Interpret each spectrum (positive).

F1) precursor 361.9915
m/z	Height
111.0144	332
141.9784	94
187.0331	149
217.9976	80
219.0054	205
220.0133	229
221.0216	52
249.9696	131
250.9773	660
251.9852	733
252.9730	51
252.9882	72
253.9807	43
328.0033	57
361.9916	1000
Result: Tentative formulas, best first: C14H8N3O5S2+ 0.12. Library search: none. Retention time: 10.5 min.

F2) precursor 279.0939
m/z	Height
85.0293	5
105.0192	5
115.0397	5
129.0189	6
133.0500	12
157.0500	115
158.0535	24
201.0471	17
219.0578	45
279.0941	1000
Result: Ion formula probably C18H16OP+. Retention time: 10.7 min.

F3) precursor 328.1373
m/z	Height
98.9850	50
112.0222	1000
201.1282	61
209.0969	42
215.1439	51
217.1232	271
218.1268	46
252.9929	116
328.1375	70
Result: Tentative formulas, best first: C19H22NO2S+ 0.78. If right, neutral C19H21NO2S, [M+H]+. Under C19H22NO2S+: fragment formulas: 217.1232 C14H17O2+, 215.1439 C15H19O+, 209.0969 C15H13O+, 201.1282 C14H17O+, 112.0222 C5H6NS+. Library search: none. Retention time: 10.7 min.

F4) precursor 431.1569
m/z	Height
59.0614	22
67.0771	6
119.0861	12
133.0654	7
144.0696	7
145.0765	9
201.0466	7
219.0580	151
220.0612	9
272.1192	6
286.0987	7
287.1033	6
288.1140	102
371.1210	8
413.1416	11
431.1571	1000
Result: Small ions: 145.0765 C9H9N2+, 119.0861 C9H11+. Formula: undetermined. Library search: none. Retention time: 10.8 min.

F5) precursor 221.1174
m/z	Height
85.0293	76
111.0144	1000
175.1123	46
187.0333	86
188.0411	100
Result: The ion is C13H17O3+. A better scan would help confirm this. Retention time: 10.7 min.

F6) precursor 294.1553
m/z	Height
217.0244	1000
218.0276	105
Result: The ion is C12H24NO7+. A better scan would help confirm this. Some main peaks are unassigned, so the spectrum may be mixed. Retention time: 10.8 min.

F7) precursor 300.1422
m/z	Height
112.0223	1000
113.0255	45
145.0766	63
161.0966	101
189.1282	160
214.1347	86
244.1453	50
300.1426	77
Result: Tentative formulas, best first: C18H22NOS+ 0.59. If right, neutral C18H21NOS, [M+H]+. Under C18H22NOS+: fragment formulas: 189.1282 C13H17O+, 161.0966 C11H13O+, 112.0223 C5H6NS+. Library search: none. Retention time: 10.8 min.

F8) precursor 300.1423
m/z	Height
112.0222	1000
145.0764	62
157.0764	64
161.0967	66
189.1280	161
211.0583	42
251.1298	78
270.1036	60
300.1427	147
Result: Tentative formulas, best first: C18H22NOS+ 0.51. If right, neutral C18H21NOS, [M+H]+. Under C18H22NOS+: fragment formulas: 211.0583 C14H11S+, 189.1280 C13H17O+, 161.0967 C11H13O+, 112.0222 C5H6NS+. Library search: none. Retention time: 10.5 min.

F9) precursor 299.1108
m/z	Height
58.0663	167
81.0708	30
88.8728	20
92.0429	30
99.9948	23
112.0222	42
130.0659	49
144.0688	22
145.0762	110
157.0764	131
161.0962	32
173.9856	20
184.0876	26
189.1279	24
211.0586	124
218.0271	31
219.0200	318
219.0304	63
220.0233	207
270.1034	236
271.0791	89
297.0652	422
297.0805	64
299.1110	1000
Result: Ion formula probably C12H20NaO7+. Retention time: 10.8 min.

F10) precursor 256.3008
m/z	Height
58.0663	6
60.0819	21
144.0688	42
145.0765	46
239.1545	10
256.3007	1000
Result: The ion is C17H38N+. A better scan would help confirm this. Retention time: 10.8 min.

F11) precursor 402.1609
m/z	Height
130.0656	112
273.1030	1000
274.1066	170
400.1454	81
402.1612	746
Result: Small ions: 130.0656 C9H8N+. Formula: undetermined. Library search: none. Retention time: 10.5 min.

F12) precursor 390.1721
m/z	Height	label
149.0239	142
234.1159	153	C16H14N2+•
246.1033	1000	C16H12N3+
247.1069	127
261.1140	47	C16H13N4+
297.1143	204	C19H13N4+ (C6H7N lost)
373.1458	108	C25H17N4+ (NH3 lost)
390.1721	234	C25H20N5+ (precursor)
Result: Ion formula probably C25H20N5+. Confidence 0.66. Retention time: 10.6 min.

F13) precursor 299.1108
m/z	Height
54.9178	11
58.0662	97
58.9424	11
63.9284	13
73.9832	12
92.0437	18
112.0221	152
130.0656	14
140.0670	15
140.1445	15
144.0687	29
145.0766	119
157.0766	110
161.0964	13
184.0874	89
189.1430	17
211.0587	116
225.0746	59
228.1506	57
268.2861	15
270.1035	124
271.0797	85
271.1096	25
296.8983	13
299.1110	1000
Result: Ion formula probably C12H20NaO7+. Retention time: 10.4 min.

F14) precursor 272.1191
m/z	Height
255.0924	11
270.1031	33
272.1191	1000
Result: Likely formula C18H13N3 ([M+H]+, ion C18H14N3+). Retention time: 10.4 min.

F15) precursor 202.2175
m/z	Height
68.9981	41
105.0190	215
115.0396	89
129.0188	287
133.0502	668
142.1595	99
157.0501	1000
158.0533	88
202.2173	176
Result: Ion formula probably C12H28NO+. This spectrum alone may not be enough to confirm it. Some main peaks are unassigned, so the spectrum may be mixed. Retention time: 10.8 min.

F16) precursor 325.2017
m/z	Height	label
57.0709	77	C4H9+
181.0501	67	C9H9O4+
209.1180	1000	C12H17O3+
210.1213	126
237.1128	939	C13H17O4+ (C5H12O lost)
238.1163	120
251.1285	49	C14H19O4+ (C4H10O lost)
269.1390	78	C14H21O5+ (C4H8 lost)
Result: Likely formula C18H28O5 ([M+H]+, ion C18H29O5+). Confidence 0.82. Retention time: 10.5 min.

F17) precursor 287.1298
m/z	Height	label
144.0687	285	C9H8N2+•
270.1033	800	C18H12N3+ (NH3 lost)
271.1101	282
272.1145	40
287.1299	1000	C18H15N4+ (precursor)
Result: Ion formula probably C18H15N4+. Confidence 0.67. Retention time: 10.5 min.
Candidates for C18H14N4 [M+H]+, with the chance of each: Nc1ccc(-c2ccc(N)c3cccnc23)c2ncccc12 (in silico) 0.11; something else 0.89

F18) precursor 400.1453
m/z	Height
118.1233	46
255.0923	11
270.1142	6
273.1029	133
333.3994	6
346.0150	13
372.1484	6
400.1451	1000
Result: Small ions: 118.1233 C6H16NO+. Tentative formulas, best first: C27H18N3O+ 0.12. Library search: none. Retention time: 10.5 min.

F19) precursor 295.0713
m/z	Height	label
138.9768	18	C6H4PS+
217.0244	429	C12H10PS+ (C6H6 lost)
218.0276	50
295.0713	1000	C18H16PS+ (precursor)
Result: Likely Triphenylphosphine sulfide, S=P(c1ccccc1)(c1ccccc1)c1ccccc1 (C18H15PS, [M+H]+). Confidence 0.84. Retention time: 10.8 min.
Candidates for C18H15PS [M+H]+, with the chance of each: Triphenylphosphine sulfide, S=P(c1ccccc1)(c1ccccc1)c1ccccc1 0.84; 2-diphenylphosphanylbenzenethiol, Sc1ccccc1P(c1ccccc1)c1ccccc1 0.04; something else 0.12

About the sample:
Sample origin: Homo sapiens
MS platform: Q Exactive
Material: cultured cells
Title: Data for: Short-chain fatty acids activate acetyltransferase p300/CBP
